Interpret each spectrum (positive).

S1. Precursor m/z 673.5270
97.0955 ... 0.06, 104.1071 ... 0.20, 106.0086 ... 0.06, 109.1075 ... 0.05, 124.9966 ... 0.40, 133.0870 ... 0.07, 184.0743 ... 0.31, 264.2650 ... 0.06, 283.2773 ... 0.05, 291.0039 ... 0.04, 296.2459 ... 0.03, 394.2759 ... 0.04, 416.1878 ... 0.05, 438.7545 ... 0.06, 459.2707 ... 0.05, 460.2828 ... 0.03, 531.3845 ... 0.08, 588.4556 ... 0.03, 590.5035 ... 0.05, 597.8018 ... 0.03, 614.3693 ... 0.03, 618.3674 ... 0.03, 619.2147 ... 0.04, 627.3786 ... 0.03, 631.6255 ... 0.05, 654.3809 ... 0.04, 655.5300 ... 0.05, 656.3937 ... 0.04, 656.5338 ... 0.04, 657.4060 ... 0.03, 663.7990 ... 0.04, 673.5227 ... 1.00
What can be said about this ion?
Tentative composition C37H74N2O6P+. A better scan would help confirm this. RT 10.6 min.
Assigned peaks: 673.5227 C37H74N2O6P+ precursor | 588.4556 C36H63NO3P+ (loss of CH11NO3) | 460.2828 C23H43NO6P+ | 459.2707 C23H42NO6P+• | 184.0743 C12H10NO+ | 124.9966 C4HN2O3+ | 104.1071 C5H14NO+

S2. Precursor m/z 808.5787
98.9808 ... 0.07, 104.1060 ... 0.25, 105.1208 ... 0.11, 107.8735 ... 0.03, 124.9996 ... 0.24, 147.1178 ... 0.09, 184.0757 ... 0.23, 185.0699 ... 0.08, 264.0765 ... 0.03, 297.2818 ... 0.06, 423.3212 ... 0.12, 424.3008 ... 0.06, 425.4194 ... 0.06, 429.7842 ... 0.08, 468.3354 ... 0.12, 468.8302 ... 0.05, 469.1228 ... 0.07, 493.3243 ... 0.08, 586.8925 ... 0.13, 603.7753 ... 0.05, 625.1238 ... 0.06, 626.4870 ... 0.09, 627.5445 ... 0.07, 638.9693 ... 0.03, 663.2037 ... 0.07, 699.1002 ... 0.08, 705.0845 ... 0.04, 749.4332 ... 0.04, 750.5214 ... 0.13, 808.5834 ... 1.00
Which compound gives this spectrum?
Tentative composition C46H83NO8P+. Class: Glycerophospholipids. RT 12.0 min.
Assigned peaks: 808.5834 C46H83NO8P+ precursor | 750.5214 C43H75O8P+• | 493.3243 C25H50O7P+ | 468.3354 C27H49O4P+• | 264.0765 C13H15NO3P+ | 184.0757 C12H10NO+ | 124.9996 C2H6O4P+ | 104.1060 C5H14NO+

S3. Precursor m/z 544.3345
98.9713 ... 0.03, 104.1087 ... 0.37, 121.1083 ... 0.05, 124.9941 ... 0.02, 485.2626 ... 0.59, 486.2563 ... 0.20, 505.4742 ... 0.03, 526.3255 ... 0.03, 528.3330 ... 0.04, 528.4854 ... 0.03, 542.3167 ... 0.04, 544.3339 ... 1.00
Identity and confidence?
Tentatively the lipid LPC 18:1 (C26H52NO7P, [M+Na]+). RT 10.0 min.
Assigned peaks: 544.3339 C26H52NNaO7P+ precursor | 526.3255 C26H50NNaO6P+ (loss of H2O) | 486.2563 C22H42NNaO7P+ (loss of C4H10) | 485.2626 C23H43NaO7P+ (loss of C3H9N)

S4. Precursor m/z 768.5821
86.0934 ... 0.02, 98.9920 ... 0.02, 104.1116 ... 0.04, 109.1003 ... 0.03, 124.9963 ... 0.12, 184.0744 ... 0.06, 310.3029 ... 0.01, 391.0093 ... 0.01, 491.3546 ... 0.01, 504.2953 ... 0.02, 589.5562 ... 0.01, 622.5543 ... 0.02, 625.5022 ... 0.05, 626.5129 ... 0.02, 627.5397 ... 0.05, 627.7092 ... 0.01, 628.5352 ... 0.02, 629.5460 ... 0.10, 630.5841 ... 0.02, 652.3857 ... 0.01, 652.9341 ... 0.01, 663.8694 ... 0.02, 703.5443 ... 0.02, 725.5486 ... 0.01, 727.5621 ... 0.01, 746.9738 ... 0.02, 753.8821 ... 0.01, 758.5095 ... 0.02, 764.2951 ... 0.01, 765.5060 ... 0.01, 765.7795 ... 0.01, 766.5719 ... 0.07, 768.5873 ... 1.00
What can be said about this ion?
Tentative composition C44H83NO7P+. RT 9.4 min.

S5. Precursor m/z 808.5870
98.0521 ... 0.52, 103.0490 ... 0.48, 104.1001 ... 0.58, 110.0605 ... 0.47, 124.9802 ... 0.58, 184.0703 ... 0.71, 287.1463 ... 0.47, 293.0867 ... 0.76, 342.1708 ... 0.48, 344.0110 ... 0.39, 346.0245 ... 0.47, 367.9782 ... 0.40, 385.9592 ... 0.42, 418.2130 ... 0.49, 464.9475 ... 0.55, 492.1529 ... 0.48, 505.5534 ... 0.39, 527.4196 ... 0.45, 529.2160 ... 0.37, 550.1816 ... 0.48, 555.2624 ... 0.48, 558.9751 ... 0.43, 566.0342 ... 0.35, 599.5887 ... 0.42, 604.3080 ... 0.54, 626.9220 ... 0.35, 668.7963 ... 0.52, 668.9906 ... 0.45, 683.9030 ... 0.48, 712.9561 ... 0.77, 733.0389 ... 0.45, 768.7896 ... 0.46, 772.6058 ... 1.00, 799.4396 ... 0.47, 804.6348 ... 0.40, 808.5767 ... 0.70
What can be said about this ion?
Fragments with one fitting formula: 110.0605 C6H8NO+, 103.0490 C3H7N2O2+. No confident formula. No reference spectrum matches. RT 8.1 min.

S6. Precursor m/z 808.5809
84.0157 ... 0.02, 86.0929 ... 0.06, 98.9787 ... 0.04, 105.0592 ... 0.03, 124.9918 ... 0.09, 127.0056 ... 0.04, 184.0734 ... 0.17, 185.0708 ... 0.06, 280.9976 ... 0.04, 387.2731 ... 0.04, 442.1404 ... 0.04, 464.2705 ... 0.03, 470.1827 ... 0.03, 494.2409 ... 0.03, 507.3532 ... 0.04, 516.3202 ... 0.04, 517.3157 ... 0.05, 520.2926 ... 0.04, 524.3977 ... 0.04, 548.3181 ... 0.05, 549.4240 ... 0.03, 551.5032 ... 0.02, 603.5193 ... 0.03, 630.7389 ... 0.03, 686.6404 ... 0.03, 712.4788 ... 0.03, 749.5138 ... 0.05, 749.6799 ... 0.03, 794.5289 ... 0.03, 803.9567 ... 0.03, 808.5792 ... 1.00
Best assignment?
C46H83NO8P+; most likely C46H82NO8P as [M+H]+. No structure assigned. RT 9.3 min.

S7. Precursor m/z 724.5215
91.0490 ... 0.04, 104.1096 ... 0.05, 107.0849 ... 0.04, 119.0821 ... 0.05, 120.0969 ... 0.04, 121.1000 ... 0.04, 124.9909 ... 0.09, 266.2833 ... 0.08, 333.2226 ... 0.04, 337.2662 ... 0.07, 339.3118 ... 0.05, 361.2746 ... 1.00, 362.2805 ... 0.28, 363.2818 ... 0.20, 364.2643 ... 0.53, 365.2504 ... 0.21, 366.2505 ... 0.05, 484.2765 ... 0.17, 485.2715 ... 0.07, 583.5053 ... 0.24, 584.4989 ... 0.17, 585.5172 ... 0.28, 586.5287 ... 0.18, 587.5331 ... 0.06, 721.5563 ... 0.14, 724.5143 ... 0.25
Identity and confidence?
C41H75NO7P+; most likely C41H74NO7P as [M+H]+. No structure assigned. Class: Glycerophospholipids. RT 10.8 min.
Assigned peaks: 584.4989 C38H66NO3+ (loss of C3H9O4P) | 583.5053 C39H67O3+ (loss of C2H8NO4P) | 484.2765 C25H43NO6P+ | 364.2643 C25H34NO+ | 266.2833 C18H36N+ | 121.1000 C9H13+ | 107.0849 C8H11+

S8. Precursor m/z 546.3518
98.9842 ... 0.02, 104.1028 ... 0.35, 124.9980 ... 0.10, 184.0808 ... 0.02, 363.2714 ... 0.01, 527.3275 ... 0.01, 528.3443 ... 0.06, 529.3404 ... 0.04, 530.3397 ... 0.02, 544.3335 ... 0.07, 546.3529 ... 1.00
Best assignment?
Composition C28H53NO7P+; not identified further. RT 9.7 min.

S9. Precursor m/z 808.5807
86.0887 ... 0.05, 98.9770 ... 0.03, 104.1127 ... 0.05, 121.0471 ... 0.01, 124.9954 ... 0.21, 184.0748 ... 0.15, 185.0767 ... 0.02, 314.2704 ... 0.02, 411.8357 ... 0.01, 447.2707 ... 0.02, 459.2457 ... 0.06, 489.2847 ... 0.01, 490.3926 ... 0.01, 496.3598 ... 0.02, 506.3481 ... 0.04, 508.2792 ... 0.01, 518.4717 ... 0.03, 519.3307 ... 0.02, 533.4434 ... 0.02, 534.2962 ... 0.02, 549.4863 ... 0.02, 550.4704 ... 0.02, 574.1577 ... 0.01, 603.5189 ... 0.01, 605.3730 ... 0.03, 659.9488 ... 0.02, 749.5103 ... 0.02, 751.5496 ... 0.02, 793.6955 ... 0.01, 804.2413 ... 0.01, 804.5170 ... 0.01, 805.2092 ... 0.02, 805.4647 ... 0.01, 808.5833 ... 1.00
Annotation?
Tentative composition C46H83NO8P+. RT 9.8 min.

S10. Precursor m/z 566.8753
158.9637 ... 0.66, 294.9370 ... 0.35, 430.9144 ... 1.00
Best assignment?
Reads as inorganic or metal-containing ion. RT 13.4 min.

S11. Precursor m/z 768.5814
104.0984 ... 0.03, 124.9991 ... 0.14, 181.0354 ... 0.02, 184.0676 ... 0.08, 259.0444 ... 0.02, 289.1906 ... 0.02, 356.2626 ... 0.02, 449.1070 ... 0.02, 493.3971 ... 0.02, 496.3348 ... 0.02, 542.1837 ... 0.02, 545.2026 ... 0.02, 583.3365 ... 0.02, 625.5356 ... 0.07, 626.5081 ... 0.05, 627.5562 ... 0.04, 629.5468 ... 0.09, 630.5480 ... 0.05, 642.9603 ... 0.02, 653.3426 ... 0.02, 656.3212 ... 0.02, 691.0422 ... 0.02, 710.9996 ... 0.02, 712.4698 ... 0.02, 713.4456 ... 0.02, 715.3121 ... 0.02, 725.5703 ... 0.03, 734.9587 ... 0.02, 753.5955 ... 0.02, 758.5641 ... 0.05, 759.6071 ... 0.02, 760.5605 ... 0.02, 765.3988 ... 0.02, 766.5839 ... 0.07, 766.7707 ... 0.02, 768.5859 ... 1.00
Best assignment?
Tentative composition C44H83NO7P+. RT 8.9 min.

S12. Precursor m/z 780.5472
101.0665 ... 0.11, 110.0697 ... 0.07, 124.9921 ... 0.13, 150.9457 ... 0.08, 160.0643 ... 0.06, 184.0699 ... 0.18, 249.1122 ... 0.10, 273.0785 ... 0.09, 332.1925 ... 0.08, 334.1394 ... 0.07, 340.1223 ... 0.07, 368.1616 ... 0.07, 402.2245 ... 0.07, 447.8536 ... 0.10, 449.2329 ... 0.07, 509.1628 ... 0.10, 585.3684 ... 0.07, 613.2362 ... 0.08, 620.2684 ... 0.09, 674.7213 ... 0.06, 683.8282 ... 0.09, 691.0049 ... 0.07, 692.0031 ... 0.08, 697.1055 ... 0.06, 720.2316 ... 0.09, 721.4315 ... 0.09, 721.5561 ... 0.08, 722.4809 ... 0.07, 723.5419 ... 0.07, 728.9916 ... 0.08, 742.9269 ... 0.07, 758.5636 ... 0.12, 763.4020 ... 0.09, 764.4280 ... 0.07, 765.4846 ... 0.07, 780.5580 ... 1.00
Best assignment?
Tentative composition C44H79NO8P+. RT 8.4 min.

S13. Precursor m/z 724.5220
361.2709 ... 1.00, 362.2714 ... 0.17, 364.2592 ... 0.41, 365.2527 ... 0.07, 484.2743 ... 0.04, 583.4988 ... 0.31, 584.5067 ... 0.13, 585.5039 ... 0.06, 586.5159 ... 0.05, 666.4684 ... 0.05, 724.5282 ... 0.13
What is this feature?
Tentatively the lipid PE O-36:5 (C41H74NO7P, [M+H]+). RT 10.3 min.
Assigned peaks: 724.5282 C41H75NO7P+ precursor | 586.5159 C38H68NO3+ (loss of C3H7O4P) | 361.2709 C23H37O3+

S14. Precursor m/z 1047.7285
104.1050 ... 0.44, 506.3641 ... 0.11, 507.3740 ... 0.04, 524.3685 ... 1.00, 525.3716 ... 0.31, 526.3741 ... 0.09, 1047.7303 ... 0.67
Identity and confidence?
Composition C52H109N2O14P2+; not identified further. Much of the strong signal is not assigned to this ion. RT 11.1 min.

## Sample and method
Organism: Homo sapiens
MS platform: micrOTOF-Q II
Study design: Metabolomics and lipidomics of cells infected with SARS-CoV-2 to find biomarkers of the inflammatory condition.
Method: HPLC-MS, micrOTOF-Q II
Title: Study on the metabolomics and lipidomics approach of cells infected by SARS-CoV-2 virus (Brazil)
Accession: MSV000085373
